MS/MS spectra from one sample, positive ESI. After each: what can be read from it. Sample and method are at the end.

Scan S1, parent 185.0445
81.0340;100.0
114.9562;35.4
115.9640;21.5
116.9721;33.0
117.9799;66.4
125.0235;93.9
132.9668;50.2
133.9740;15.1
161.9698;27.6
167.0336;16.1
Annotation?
Likely formula C8H8O5 ([M+H]+, ion C8H9O5+). Much of the strong signal is not assigned to this ion. Elutes at 5.7 min.

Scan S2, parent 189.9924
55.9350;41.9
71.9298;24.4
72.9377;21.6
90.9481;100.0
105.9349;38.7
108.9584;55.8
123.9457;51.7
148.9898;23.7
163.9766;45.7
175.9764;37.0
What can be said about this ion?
Reads as inorganic or metal-containing ion. Confidence 0.80. Elutes at 5.7 min.

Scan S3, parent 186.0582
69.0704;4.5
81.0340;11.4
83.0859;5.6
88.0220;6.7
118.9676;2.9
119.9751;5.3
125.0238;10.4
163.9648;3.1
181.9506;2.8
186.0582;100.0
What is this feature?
Ion formula probably C8H12NO2S+. Elutes at 5.7 min.

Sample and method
Organism or sample type: Pavona decussata
Instrument: ThermoTM Q-ExactiveTM mass spectrometer
Preparation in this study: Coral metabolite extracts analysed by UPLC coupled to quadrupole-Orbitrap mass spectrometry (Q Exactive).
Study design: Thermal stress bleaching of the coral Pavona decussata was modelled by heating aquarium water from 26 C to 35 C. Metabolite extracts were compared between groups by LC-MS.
Material: coral
Dataset: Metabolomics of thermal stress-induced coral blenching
